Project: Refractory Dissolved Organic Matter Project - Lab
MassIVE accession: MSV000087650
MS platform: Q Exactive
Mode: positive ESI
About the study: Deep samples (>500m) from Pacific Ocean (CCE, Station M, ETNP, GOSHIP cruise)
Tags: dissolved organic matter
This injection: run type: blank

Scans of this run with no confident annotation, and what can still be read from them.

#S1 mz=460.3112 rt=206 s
small [≤ 25 %]: 87.0437 [C4H7O2+]; 107.0699 [C4H11O3+]; 131.0698; 134.0890; 151.0958; 221.1379; 239.1489; 283.1747; 327.2009; 371.2268; 415.2528 [C18H39O10+ (C2H7N lost)]. large [> 25 %]: 89.0593 [C4H9O2+]; 133.0856 [C6H13O3+]; 177.1118 [C8H17O4+].
What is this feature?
[M+NH4]+ of C20H42O10; best candidate, uncertain: PEG-10EO, CCOCCOCCOCCOCCOCCOCCOCCOCCOCCO. (p = 0.54).
Structure candidates for C20H42O10 [M+NH4]+, most likely first: 0.54 PEG-10EO, CCOCCOCCOCCOCCOCCOCCOCCOCCOCCO | 0.46 none of these

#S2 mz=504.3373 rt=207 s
small [≤ 25 %]: 78.9019; 79.8975; 87.0431 [C4H7O2+]; 107.0697 [C4H11O3+]; 116.9195; 131.0690 [C6H11O3+]; 181.8223; 221.1370; 239.1483; 271.2018; 284.2787; 459.2800. large [> 25 %]: 89.0592 [C4H9O2+]; 133.0855 [C6H13O3+]; 177.1116 [C8H17O4+].
What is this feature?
[M+NH4]+ of C22H46O11; best candidate, uncertain: CCOCCOCCOCCOCCOCCOCCOCCOCCOCCOCCO. Class: Organooxygen compounds. (p = 0.64).
Structure candidates for C22H46O11 [M+NH4]+, most likely first: 0.64 CCOCCOCCOCCOCCOCCOCCOCCOCCOCCOCCO | 0.03 OCCOCCOCCOCCOCCCCOCCOCCOCCOCCOCCO | 0.33 none of these

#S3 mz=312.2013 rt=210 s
small [≤ 25 %]: 68.9123; 103.0744 [C5H11O2+]; 107.0696 [C4H11O3+]; 121.0854 [C5H13O3+]; 177.1113 [C8H17O4+]; 193.1056 [C8H17O5+]; 207.1208; 209.1376 [C9H21O5+]; 219.1217 [C10H19O5+ (C3H11NO2 lost)]; 221.1377 [C10H21O5+ (C3H9NO2 lost)]; 225.0903; 239.1482; 241.9590; 283.1740 [C12H27O7+ (CH3N lost)]; 295.1750 [C13H27O7+ (NH3 lost)]; 307.9393. large [> 25 %]: 87.0435 [C4H7O2+]; 89.0591 [C4H9O2+]; 131.0697 [C6H11O3+]; 133.0854 [C6H13O3+]; 175.0958; 312.2007 [C13H30NO7+ precursor].
Identity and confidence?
Likely formula C13H26O7 ([M+NH4]+, ion C13H30NO7+). (p = 0.79).
Structure candidates for C13H26O7 [M+NH4]+, most likely first: 0.29 COCCOCCOCCOCCOCCC(=O)OC | 0.04 OCCOCCOCCOCCOCCOCC1CO1 | 0.04 COCCOCCOCCOCCOCCOCC=O | 0.63 none of these

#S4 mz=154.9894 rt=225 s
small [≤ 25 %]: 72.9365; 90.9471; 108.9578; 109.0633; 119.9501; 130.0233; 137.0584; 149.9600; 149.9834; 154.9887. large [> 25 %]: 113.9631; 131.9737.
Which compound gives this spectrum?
Reads as inorganic or metal-containing ion. (p = 0.80)

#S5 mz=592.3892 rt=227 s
small [≤ 25 %]: 58.0640; 65.0605; 74.9447; 79.9967; 87.0441 [C4H7O2+]; 107.0701 [C4H11O3+]; 107.8765; 131.0696 [C6H11O3+]; 161.8342; 176.1028; 177.1117 [C8H17O4+]; 244.1213; 249.8159; 302.0598; 337.3941; 373.1099; 397.1175; 525.9785. large [> 25 %]: 89.0592 [C4H9O2+]; 133.0855 [C6H13O3+].
Identity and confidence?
Likely formula C26H54O13 ([M+NH4]+, ion C26H58NO13+). Class: Organooxygen compounds. (p = 0.79).
Structure candidates for C26H54O13 [M+NH4]+, most likely first: 0.16 CCOCCOCCOCCOCCOCCOCCOCCOCCOCCOCCOCCOCCO | 0.09 OCCOCCOCCOCCOCCOCCCCOCCOCCOCCOCCOCCOCCO | 0.75 none of these

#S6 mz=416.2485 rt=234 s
small [≤ 25 %]: 59.0494; 87.0436 [C4H7O2+]; 103.0388; 103.0753; 107.0699; 131.0697 [C6H11O3+]; 161.0805 [C7H13O4+]; 175.0961; 177.1113 [C8H17O4+]. large [> 25 %]: 89.0592 [C4H9O2+]; 117.0541 [C5H9O3+]; 133.0854 [C6H13O3+].
What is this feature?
[M+NH4]+ of C17H34O10, probably COC(=O)COCCOCCOCCOCCOCCOCCOCCO. Class: Carboxylic acids and derivatives. (p = 0.70).
Structure candidates for C17H34O10 [M+NH4]+, most likely first: 0.70 COC(=O)COCCOCCOCCOCCOCCOCCOCCO | 0.04 O=C(O)CCOCCOCCOCCOCCOCCOCCOCCO | 0.26 none of these

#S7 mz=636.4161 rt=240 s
small [≤ 25 %]: 80.0936; 87.0435 [C4H7O2+]; 107.0698 [C4H11O3+]; 128.0999; 147.1939; 148.0314; 148.1343; 162.9189; 177.1113 [C8H17O4+]; 186.8524; 226.0450; 274.2476; 357.8472; 382.3482; 440.2773; 443.9191; 512.9127; 623.1368. large [> 25 %]: 89.0592 [C4H9O2+]; 133.0854 [C6H13O3+].
Which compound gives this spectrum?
Best ion formula, uncertain: C28H62NO14+. The call may need more than this one scan. (p = 0.69).
Structure candidates for C28H58O14 [M+NH4]+, most likely first: 0.30 COCCOCCOCCOCCOCCOCCOCCOCCOCCOCCOCCOCCOCCOC | 0.70 none of these

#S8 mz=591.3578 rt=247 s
small [≤ 25 %]: 52.0577; 81.0132; 85.8750; 87.0433 [C4H7O2+]; 107.0693 [C4H11O3+]; 117.0894; 117.1578; 141.8546; 150.8809; 177.1107 [C8H17O4+]; 246.7314; 257.7707; 282.9964; 306.8578; 330.0284; 330.0699; 399.6587; 407.7719; 561.3713; 565.3196. large [> 25 %]: 89.0591 [C4H9O2+]; 133.0853 [C6H13O3+].
What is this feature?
Best ion formula, uncertain: C26H55O14+. This ion alone may not settle the call. (p = 0.74)

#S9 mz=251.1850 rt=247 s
small [≤ 25 %]: 57.0336 [C3H5O+]; 86.1094; 117.0201; 121.1614; 151.0746; 152.0216; 175.1319 [C9H19O3+ (C3H8O2 lost)]; 182.8499; 193.0841; 198.2105; 219.1380; 233.1140; 233.1531. large [> 25 %]: 59.0488 [C3H7O+]; 117.0904 [C6H13O2+].
What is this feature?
Likely formula C12H26O5 ([M+H]+, ion C12H27O5+). Class: Organooxygen compounds. This scan alone may not settle the call. (p = 0.92).
Structure candidates for C12H26O5 [M+H]+, most likely first: 0.40 Tetrapropylene glycol, CC(O)COC(C)COC(C)COC(C)CO | 0.03 CC(O)COC(C)COCC(C)OCC(C)O | 0.57 none of these

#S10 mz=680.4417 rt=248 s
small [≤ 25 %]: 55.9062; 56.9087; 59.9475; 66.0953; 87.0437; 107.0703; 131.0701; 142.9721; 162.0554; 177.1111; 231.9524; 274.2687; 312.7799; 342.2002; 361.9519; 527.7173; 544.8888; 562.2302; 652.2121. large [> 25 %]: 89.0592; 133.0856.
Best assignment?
Low-mass fragments fit 133.0856 C6H13O3+, 131.0701 C6H11O3+, 107.0703 C4H11O3+, 89.0592 C4H9O2+, 87.0437 C4H7O2+.

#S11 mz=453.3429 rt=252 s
small [≤ 25 %]: 55.9969; 100.1109 [C6H14N+]; 150.8046; 185.8854; 209.1637 [C12H21N2O+]; 210.1480 [C12H20NO2+]; 222.2223; 226.1903 [C12H24N3O+]; 326.2789 [C18H36N3O2+]; 335.2434; 336.2255; 417.3211. large [> 25 %]: 435.3304 [C24H43N4O3+ (H2O lost)]; 453.3412 [C24H45N4O4+ precursor].
What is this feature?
[M+H]+ of C24H44N4O4; best candidate, uncertain: O=C1CCCCC(=O)NCCCCCCNC(=O)CCCCC(=O)NCCCCCCN1. Class: Lactams. (p = 0.63).
Structure candidates for C24H44N4O4 [M+H]+, most likely first: 0.63 O=C1CCCCC(=O)NCCCCCCNC(=O)CCCCC(=O)NCCCCCCN1 | 0.08 O=C1CCCCCNC(=O)CCCCCNC(=O)CCCCCNC(=O)CCCCCN1 | 0.29 none of these

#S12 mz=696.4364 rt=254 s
small [≤ 25 %]: 87.0436 [C4H7O2+]; 105.9703; 107.0698 [C4H11O3+]; 117.0903; 130.0859; 131.0693 [C6H11O3+]; 175.0960; 177.1115 [C8H17O4+]; 350.6858; 616.3250. large [> 25 %]: 89.0592 [C4H9O2+]; 133.0855 [C6H13O3+].
What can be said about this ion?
[M+NH4]+ of C30H62O16, probably HO-PEG15-OH, OCCOCCOCCOCCOCCOCCOCCOCCOCCOCCOCCOCCOCCOCCOCCO. Class: Organooxygen compounds. (p = 0.89).
Structure candidates for C30H62O16 [M+NH4]+, most likely first: 0.89 HO-PEG15-OH, OCCOCCOCCOCCOCCOCCOCCOCCOCCOCCOCCOCCOCCOCCOCCO | 0.11 none of these

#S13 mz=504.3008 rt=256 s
small [≤ 25 %]: 59.0488 [C3H7O+]; 87.0435 [C4H7O2+]; 131.0692; 161.0805 [C7H13O4+]; 177.1115 [C8H17O4+]. large [> 25 %]: 89.0592 [C4H9O2+]; 117.0542 [C5H9O3+]; 133.0855 [C6H13O3+].
What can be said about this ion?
[M+NH4]+ of C21H42O12, probably COC(=O)COCCOCCOCCOCCOCCOCCOCCOCCOCCO. Class: Carboxylic acids and derivatives. (p = 0.79).
Structure candidates for C21H42O12 [M+NH4]+, most likely first: 0.79 COC(=O)COCCOCCOCCOCCOCCOCCOCCOCCOCCO | 0.21 none of these

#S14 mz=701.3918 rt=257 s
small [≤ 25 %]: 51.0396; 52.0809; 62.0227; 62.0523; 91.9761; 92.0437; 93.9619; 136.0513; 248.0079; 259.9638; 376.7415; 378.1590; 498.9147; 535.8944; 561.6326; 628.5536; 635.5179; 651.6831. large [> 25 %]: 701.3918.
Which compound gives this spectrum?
Ion formula C30H62NaO16+; adduct and structure open. This ion alone may not settle the call.

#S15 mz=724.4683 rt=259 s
small [≤ 25 %]: 68.9779; 87.0434 [C4H7O2+]; 107.0698 [C4H11O3+]; 117.0907; 131.0698 [C6H11O3+]; 137.1582; 151.0956; 175.0960; 177.1115 [C8H17O4+]; 309.0793. large [> 25 %]: 89.0592 [C4H9O2+]; 133.0854 [C6H13O3+].
Which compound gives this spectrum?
Best ion formula, uncertain: C32H70NO16+. (p = 0.59).
Structure candidates for C32H66O16 [M+NH4]+, most likely first: 0.11 OCCOCCOCCOCCOCCOCCOCCOCCCCOCCOCCOCCOCCOCCOCCOCCO (in silico) | 0.04 CCOCCOCCOCCOCCOCCOCCOCCOCCOCCOCCOCCOCCOCCOCCOCCO | 0.85 none of these

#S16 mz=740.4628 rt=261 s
small [≤ 25 %]: 68.9703; 75.0490; 79.1144; 86.9617; 87.0435 [C4H7O2+]; 93.9384; 107.0694 [C4H11O3+]; 117.0905 [C6H13O2+]; 130.0857; 131.0696 [C6H11O3+]; 150.0945; 161.8711; 164.0592; 177.1117 [C8H17O4+]; 326.1978; 365.8930; 460.0217; 557.6423; 575.8314. large [> 25 %]: 89.0591 [C4H9O2+]; 133.0853 [C6H13O3+].
Best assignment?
[M+NH4]+ of C32H66O17, probably HO-PEG16-OH, OCCOCCOCCOCCOCCOCCOCCOCCOCCOCCOCCOCCOCCOCCOCCOCCO. Class: Organooxygen compounds. (p = 0.83).
Structure candidates for C32H66O17 [M+NH4]+, most likely first: 0.83 HO-PEG16-OH, OCCOCCOCCOCCOCCOCCOCCOCCOCCOCCOCCOCCOCCOCCOCCOCCO | 0.17 none of these

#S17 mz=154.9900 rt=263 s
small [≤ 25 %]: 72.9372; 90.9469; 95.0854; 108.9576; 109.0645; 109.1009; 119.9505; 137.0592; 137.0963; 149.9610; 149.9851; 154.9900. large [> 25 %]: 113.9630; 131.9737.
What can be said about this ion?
Reads as inorganic or metal-containing ion. (p = 0.80)

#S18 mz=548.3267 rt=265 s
small [≤ 25 %]: 59.0495 [C3H7O+]; 87.0442 [C4H7O2+]; 107.0702 [C4H11O3+]; 131.0703; 161.0803 [C7H13O4+]; 177.1118 [C8H17O4+]. large [> 25 %]: 89.0592 [C4H9O2+]; 117.0542 [C5H9O3+]; 133.0855 [C6H13O3+].
Annotation?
[M+NH4]+ of C23H46O13, probably COC(=O)COCCOCCOCCOCCOCCOCCOCCOCCOCCOCCO. (p = 0.72).
Structure candidates for C23H46O13 [M+NH4]+, most likely first: 0.72 COC(=O)COCCOCCOCCOCCOCCOCCOCCOCCOCCOCCO | 0.04 O=C(O)CCOCCOCCOCCOCCOCCOCCOCCOCCOCCOCCO | 0.24 none of these

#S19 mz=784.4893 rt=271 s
small [≤ 25 %]: 87.0437 [C4H7O2+]; 103.0388; 107.0698 [C4H11O3+]; 117.0912; 131.0701 [C6H11O3+]; 175.0968 [C8H15O4+]; 177.1119 [C8H17O4+]. large [> 25 %]: 89.0593 [C4H9O2+]; 133.0856 [C6H13O3+].
Annotation?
[M+NH4]+ of C34H70O18, probably HO-PEG17-OH, OCCOCCOCCOCCOCCOCCOCCOCCOCCOCCOCCOCCOCCOCCOCCOCCOCCO. Class: Organooxygen compounds. (p = 0.87).
Structure candidates for C34H70O18 [M+NH4]+, most likely first: 0.87 HO-PEG17-OH, OCCOCCOCCOCCOCCOCCOCCOCCOCCOCCOCCOCCOCCOCCOCCOCCOCCO | 0.13 none of these

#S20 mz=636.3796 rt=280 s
small [≤ 25 %]: 59.0489 [C3H7O+]; 87.0437 [C4H7O2+]; 107.0692; 131.0694; 161.0796 [C7H13O4+]; 177.1115 [C8H17O4+]. large [> 25 %]: 89.0593 [C4H9O2+]; 117.0542 [C5H9O3+]; 133.0855 [C6H13O3+].
Annotation?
[M+NH4]+ of C27H54O15, probably COC(=O)COCCOCCOCCOCCOCCOCCOCCOCCOCCOCCOCCOCCO. Class: Carboxylic acids and derivatives. (p = 0.73).
Structure candidates for C27H54O15 [M+NH4]+, most likely first: 0.73 COC(=O)COCCOCCOCCOCCOCCOCCOCCOCCOCCOCCOCCOCCO | 0.06 O=C(O)CCOCCOCCOCCOCCOCCOCCOCCOCCOCCOCCOCCOCCO | 0.21 none of these

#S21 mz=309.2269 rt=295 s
small [≤ 25 %]: 66.0359; 68.0963; 73.0548; 73.0981; 82.9169; 115.0748 [C6H11O2+]; 119.0298; 194.9267; 215.1047; 222.2362; 228.9580; 240.2217. large [> 25 %]: 59.0488 [C3H7O+]; 117.0906 [C6H13O2+].
Which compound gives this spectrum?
[M+H]+ of C15H32O6; probably PPG (5), CC(O)COC(C)COC(C)COC(C)COC(C)CO or a near isomer. Class: Organooxygen compounds. This scan alone may not settle the call. (p = 0.73).
Structure candidates for C15H32O6 [M+H]+, most likely first: 0.39 PPG (5), CC(O)COC(C)COC(C)COC(C)COC(C)CO | 0.61 none of these

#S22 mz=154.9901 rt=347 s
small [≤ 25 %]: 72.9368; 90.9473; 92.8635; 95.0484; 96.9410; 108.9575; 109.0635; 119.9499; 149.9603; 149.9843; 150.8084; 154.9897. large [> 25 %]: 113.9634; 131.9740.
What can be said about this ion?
Reads as inorganic or metal-containing ion. (p = 0.80)
